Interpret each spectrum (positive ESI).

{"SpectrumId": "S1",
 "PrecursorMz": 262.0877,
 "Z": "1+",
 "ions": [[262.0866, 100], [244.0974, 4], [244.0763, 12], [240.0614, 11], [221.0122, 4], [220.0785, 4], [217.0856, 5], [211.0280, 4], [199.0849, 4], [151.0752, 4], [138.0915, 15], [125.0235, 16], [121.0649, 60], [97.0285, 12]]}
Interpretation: Neutral losses: H2O to 244.0763. Formula candidates: C14H13FNO3+, score 0.70. Top candidate: [M+H]+ of C14H12FNO3. Assuming C14H13FNO3+: assigned ions: 244.0763 C14H11FNO2+, 217.0856 C13H13O3+, 151.0752 C9H11O2+, 125.0235 C6H5O3+, 121.0649 C8H9O+, 97.0285 C5H5O2+. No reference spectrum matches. Retention 187 s.

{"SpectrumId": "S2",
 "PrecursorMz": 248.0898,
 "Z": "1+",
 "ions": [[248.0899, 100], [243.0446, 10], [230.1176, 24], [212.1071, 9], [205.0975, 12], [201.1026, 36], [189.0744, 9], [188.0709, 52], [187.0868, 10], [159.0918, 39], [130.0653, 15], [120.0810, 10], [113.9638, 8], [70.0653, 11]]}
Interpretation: Best ion formula, uncertain: C11H15NNaO4+. A better scan would help confirm this. Retention 187 s.

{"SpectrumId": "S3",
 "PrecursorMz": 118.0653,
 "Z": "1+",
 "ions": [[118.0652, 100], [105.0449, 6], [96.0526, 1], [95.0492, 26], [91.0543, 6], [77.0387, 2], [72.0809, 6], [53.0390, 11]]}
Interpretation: Composition C8H8N+; not identified further. Retention 189 s.

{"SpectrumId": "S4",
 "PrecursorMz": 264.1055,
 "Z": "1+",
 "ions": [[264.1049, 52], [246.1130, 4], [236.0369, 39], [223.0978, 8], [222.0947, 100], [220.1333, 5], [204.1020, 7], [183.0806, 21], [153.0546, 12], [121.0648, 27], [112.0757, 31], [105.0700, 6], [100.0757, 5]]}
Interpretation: Neutral losses: C2H2O to 222.0947. Small ions: 121.0648 C8H9O+, 112.0757 C6H10NO+, 105.0700 C8H9+. Formula: undetermined. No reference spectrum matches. Retention 189 s.

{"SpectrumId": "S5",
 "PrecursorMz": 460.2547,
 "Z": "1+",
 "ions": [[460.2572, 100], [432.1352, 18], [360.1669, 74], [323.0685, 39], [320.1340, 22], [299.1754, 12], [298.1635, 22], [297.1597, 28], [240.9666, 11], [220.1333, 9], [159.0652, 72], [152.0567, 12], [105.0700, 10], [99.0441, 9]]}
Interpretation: Small ions: 159.0652 C7H11O4+, 105.0700 C8H9+, 99.0441 C5H7O2+. Formula: undetermined. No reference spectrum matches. Retention 189 s.

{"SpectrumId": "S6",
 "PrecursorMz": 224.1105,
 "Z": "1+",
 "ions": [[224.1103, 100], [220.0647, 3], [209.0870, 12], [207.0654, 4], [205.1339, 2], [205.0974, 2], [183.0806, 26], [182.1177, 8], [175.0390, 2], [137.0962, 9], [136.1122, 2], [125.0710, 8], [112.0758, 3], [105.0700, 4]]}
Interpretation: Small ions: 137.0962 C9H13O+, 136.1122 C9H14N+, 125.0710 C6H9N2O+, 112.0758 C6H10NO+, 105.0700 C8H9+. Formula: undetermined. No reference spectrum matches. Retention 189 s.

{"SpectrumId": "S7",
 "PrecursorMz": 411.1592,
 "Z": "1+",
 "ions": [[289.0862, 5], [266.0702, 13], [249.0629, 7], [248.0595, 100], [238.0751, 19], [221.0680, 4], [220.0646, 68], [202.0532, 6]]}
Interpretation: Best ion formula, uncertain: C16H29N4NaO3PS+. Estimated probability 0.51. Retention 191 s.

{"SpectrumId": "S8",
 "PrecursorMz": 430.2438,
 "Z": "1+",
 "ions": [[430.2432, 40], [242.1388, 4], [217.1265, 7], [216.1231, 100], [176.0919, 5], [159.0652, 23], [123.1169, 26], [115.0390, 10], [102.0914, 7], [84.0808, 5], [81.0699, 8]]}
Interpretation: Likely COC(=O)CCC(=O)OCCN1C(C)(C)CC(OC(=O)CCC(=O)OC)CC1(C)C (C21H35NO8, [M+H]+). Estimated probability 0.78. Retention 197 s.
Annotated peaks: 81.0699 = C6H9+; 84.0808 = C5H10N+ tetrahydropyridinium (piperidine type); 102.0914 = C5H12NO+; 115.0390 = C5H7O3+ (*C(=O)CCC(=O)OC); 123.1169 = C9H15+; 159.0652 = C7H11O4+ (*CCOC(=O)CCC(=O)OC); 176.0919 = C7H14NO4+; 216.1231 = C10H18NO4+; 242.1388 = C12H20NO4+; 430.2432 = C21H36NO8+ (precursor)
Candidates for C21H35NO8 [M+H]+, with the chance of each: COC(=O)CCC(=O)OCCN1C(C)(C)CC(OC(=O)CCC(=O)OC)CC1(C)C (0.78); other (0.22)

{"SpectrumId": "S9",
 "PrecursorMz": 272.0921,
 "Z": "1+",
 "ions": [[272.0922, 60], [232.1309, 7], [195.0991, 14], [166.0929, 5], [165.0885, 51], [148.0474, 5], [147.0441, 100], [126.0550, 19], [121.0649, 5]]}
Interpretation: Tentatively N-(3,4-dihydroxyphenyl)-3-(4-hydroxyphenyl)prop-2-enamide, O=C(C=Cc1ccc(O)cc1)Nc1ccc(O)c(O)c1 (C15H13NO4, [M+H]+). Class: Cinnamic acids and derivatives. Estimated probability 0.66. Retention 197 s.
Annotated peaks: 121.0649 = C8H9O+; 126.0550 = C6H8NO2+; 147.0441 = C9H7O2+; 272.0922 = C15H14NO4+ (precursor)
Candidates for C15H13NO4 [M+H]+, with the chance of each: N-(3,4-dihydroxyphenyl)-3-(4-hydroxyphenyl)prop-2-enamide, O=C(C=Cc1ccc(O)cc1)Nc1ccc(O)c(O)c1 (0.66); other (0.34)

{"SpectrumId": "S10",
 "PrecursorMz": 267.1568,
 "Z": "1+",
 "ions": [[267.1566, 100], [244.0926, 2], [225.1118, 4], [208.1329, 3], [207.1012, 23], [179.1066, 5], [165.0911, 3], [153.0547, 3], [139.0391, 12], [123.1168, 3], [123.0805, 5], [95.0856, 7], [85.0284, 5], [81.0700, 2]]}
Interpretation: Best ion formula, uncertain: C13H24NaO4+. This ion alone may not settle the call. Retention 198 s.

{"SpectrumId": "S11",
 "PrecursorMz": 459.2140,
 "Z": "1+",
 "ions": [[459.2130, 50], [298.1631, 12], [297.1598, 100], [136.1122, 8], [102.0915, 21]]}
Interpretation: Small ions: 136.1122 C9H14N+, 102.0915 C5H12NO+. Formula: undetermined. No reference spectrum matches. Retention 198 s.

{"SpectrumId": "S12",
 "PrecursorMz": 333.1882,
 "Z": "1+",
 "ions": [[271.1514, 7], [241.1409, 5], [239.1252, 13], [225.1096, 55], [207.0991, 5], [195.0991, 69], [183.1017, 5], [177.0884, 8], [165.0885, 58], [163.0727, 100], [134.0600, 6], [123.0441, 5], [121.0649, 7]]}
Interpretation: Tentatively COCNc1nc(N(CO)COC)nc(N(COC)COC)n1 or a related isomer (C12H24N6O5, [M+H]+). Estimated probability 0.51. Retention 199 s.
Annotated peaks: 121.0649 = C8H9O+; 123.0441 = C7H7O2+; 134.0600 = C8H8NO+; 163.0727 = C6H7N6+; 165.0885 = C6H9N6+; 177.0884 = C7H9N6+; 239.1252 = C9H15N6O2+ (C3H10O3 lost); 241.1409 = C9H17N6O2+ (C3H8O3 lost); 271.1514 = C10H19N6O3+ (C2H6O2 lost)
Candidates for C12H24N6O5 [M+H]+, with the chance of each: COCN(COC)c1nc(NCO)nc(N(COC)COC)n1 (0.30); COCNc1nc(N(CO)COC)nc(N(COC)COC)n1 (0.14); COCN(C)c1nc(N(CO)COC)nc(N(CO)COC)n1 (0.03); other (0.53)

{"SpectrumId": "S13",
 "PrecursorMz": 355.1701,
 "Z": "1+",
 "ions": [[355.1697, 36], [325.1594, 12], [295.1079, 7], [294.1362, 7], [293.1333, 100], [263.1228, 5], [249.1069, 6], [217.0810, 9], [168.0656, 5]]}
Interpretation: Best ion formula, uncertain: C12H24N6NaO5+. Estimated probability 0.67. Retention 199 s.
Annotated peaks: 168.0656 = C8H10NO3+; 249.1069 = C8H14N6NaO2+; 263.1228 = C9H16N6NaO2+ (C3H8O3 lost); 293.1333 = C10H18N6NaO3+ (C2H6O2 lost); 325.1594 = C11H22N6NaO4+ (CH2O lost); 355.1697 = C12H24N6NaO5+ (precursor)
Candidates for C12H24N6O5 [M+Na]+, with the chance of each: COCN(COC)c1nc(NCO)nc(N(COC)COC)n1 (0.20); COCNc1nc(N(CO)COC)nc(N(COC)COC)n1 (0.15); other (0.65)

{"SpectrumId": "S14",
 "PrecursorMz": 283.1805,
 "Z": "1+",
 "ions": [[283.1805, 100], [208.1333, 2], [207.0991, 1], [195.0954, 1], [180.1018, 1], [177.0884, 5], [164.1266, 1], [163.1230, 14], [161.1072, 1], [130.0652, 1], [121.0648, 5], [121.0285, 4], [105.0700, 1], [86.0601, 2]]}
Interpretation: Likely formula C18H22N2O ([M+H]+, ion C18H23N2O+). Estimated probability 0.81. Retention 202 s.
Annotated peaks: 86.0601 = C4H8NO+; 105.0700 = C8H9+; 121.0648 = C8H9O+; 130.0652 = C9H8N+; 161.1072 = C10H13N2+; 163.1230 = C10H15N2+; 283.1805 = C18H23N2O+ (precursor)
Candidates for C18H22N2O [M+H]+, with the chance of each: 4-methyl-2-[(4-phenylpiperazin-1-yl)methyl]phenol, Cc1ccc(O)c(CN2CCN(c3ccccc3)CC2)c1 (0.11); other (0.89)

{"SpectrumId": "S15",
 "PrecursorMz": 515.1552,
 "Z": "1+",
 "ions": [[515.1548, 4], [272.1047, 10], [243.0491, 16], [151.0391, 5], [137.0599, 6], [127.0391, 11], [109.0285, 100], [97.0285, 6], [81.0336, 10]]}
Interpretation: Small ions: 137.0599 C8H9O2+, 127.0391 C6H7O3+, 109.0285 C6H5O2+, 97.0285 C5H5O2+, 81.0336 C5H5O+. Formula: undetermined. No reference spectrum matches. Retention 202 s.

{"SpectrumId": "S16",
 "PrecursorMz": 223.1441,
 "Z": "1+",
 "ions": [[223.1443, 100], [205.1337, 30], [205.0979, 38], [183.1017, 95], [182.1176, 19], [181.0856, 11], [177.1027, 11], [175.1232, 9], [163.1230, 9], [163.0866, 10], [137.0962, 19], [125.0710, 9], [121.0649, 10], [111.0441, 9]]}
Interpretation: Best ion formula, uncertain: C12H19N2O2+. Retention 203 s.

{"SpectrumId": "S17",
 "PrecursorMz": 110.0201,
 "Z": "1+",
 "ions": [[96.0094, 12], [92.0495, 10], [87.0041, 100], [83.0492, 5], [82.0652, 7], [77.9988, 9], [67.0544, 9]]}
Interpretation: Formula: undetermined. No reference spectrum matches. Retention 203 s.

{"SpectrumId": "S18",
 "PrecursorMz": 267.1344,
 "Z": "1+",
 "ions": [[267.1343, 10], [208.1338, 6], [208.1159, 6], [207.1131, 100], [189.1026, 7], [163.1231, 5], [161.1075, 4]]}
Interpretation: Best ion formula, uncertain: C13H19N2O4+. Estimated probability 0.57. Retention 203 s.
Annotated peaks: 161.1075 = C10H13N2+; 163.1231 = C10H15N2+; 189.1026 = C11H13N2O+ (C2H6O3 lost); 207.1131 = C11H15N2O2+ (C2H4O2 lost); 208.1338 = C12H18NO2+ (CHNO2 lost); 267.1343 = C13H19N2O4+ (precursor)

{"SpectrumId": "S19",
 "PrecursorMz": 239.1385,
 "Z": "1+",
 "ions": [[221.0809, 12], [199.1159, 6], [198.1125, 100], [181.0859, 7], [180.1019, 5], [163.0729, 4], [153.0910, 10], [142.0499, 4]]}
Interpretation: Best ion formula, uncertain: C12H19N2O3+. Estimated probability 0.87. Retention 204 s.
Annotated peaks: 142.0499 = C6H8NO3+ (C6H11N lost); 153.0910 = C9H13O2+ (C3H6N2O lost); 180.1019 = C10H14NO2+ (C2H5NO lost); 181.0859 = C10H13O3+ (C2H6N2 lost); 198.1125 = C10H16NO3+ (C2H3N lost)

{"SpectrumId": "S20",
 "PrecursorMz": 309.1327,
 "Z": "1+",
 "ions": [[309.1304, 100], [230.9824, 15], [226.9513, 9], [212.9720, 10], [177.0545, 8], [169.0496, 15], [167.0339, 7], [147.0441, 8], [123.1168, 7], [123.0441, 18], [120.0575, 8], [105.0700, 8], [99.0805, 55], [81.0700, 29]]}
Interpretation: Small ions: 169.0496 C8H9O4+, 123.1168 C9H15+, 123.0441 C7H7O2+, 105.0700 C8H9+, 99.0805 C6H11O+, 81.0700 C6H9+. Formula candidates: C16H21O6+, score 0.14. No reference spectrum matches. Retention 204 s.

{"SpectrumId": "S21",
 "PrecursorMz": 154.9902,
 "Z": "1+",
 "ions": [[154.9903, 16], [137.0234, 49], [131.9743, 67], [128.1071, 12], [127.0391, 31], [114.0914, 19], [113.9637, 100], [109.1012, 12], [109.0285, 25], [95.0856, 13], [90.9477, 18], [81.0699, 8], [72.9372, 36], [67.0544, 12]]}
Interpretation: Probably not a sample metabolite as such: iron adduct ion, FeC4H7N2O+. Estimated probability 0.93. Retention 204 s.

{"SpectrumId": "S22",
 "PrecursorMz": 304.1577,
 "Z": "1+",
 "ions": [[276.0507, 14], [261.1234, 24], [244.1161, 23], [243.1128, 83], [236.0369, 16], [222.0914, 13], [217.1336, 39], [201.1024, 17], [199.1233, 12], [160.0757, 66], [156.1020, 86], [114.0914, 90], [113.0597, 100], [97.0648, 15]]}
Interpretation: Best ion formula, uncertain: C14H26NO4S+. Estimated probability 0.59. Retention 205 s.
Annotated peaks: 97.0648 = C6H9O+; 113.0597 = C6H9O2+; 114.0914 = C6H12NO+; 156.1020 = C8H14NO2+; 160.0757 = C10H10NO+

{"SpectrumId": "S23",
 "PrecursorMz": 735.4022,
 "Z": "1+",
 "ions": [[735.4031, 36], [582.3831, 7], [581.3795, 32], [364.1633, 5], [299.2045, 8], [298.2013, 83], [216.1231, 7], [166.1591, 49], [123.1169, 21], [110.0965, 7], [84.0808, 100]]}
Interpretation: Small ions: 166.1591 C11H20N+, 123.1169 C9H15+, 110.0965 C7H12N+, 84.0808 C5H10N+. Formula: undetermined. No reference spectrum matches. Retention 206 s.

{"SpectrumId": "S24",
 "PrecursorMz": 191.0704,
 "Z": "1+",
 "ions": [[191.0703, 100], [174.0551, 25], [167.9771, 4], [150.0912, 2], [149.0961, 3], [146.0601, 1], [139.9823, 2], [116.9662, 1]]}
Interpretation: Best ion formula, uncertain: C11H11O3+. A better scan would help confirm this. Retention 207 s.

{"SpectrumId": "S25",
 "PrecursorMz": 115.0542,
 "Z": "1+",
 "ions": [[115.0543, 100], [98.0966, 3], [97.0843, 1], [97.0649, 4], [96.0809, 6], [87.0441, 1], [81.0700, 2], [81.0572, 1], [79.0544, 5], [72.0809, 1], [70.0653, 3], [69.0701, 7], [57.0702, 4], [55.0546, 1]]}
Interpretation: Formula: undetermined. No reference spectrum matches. Retention 207 s.

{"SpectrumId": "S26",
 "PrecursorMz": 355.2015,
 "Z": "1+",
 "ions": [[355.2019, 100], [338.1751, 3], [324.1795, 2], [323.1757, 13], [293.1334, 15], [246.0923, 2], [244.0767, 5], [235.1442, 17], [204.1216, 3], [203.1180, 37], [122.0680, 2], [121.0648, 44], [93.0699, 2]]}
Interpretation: Best ion formula, uncertain: C21H27N2O3+. A better scan would help confirm this. Estimated probability 0.71. Retention 211 s.
Annotated peaks: 93.0699 = C7H9+; 121.0648 = C8H9O+; 203.1180 = C12H15N2O+; 235.1442 = C13H19N2O2+; 323.1757 = C20H23N2O2+ (CH4O lost); 338.1751 = C21H24NO3+ (NH3 lost); 355.2019 = C21H27N2O3+ (precursor)

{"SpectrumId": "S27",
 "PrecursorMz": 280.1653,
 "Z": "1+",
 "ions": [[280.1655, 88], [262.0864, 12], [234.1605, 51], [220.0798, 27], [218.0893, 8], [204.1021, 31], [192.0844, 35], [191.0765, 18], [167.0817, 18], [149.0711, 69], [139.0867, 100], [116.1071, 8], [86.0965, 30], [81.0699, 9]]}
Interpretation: Likely formula C14H21N3O3 ([M+H]+, ion C14H22N3O3+). Class: Carboxylic acids and derivatives. Estimated probability 0.81. Retention 211 s.
Annotated peaks: 81.0699 = C6H9+; 86.0965 = C5H12N+; 116.1071 = C6H14NO+; 139.0867 = C7H11N2O+; 149.0711 = C8H9N2O+; 167.0817 = C8H11N2O2+; 204.1021 = C12H14NO2+ (C2H8N2O lost); 234.1605 = C13H20N3O+ (CH2O2 lost); 280.1655 = C14H22N3O3+ (precursor)

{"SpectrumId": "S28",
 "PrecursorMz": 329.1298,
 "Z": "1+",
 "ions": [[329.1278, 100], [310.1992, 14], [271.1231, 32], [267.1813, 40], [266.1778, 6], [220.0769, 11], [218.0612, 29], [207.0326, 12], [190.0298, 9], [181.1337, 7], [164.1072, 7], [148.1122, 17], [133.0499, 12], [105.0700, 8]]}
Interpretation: Small ions: 164.1072 C10H14NO+, 148.1122 C10H14N+, 105.0700 C8H9+. Formula: undetermined. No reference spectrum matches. Retention 212 s.

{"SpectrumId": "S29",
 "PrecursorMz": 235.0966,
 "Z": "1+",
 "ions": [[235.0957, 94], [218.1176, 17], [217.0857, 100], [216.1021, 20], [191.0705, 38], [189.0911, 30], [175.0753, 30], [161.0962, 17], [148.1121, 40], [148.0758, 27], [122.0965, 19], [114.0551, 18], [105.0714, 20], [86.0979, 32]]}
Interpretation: Neutral losses: H2O to 217.0857, CH2O2 to 189.0911, C2H4O2 to 175.0753, C2H2O3 to 161.0962. Small ions: 114.0551 C5H8NO2+. Formula: undetermined. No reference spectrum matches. Retention 212 s.

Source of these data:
Organism or sample type: Alternaria
Mass spectrometer: Q Exactive
This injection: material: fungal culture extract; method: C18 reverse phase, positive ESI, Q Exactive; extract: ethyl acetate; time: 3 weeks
Study: Chemical and Genetic Fungal Diversity
Tags: LCMS, ALTERNARIA
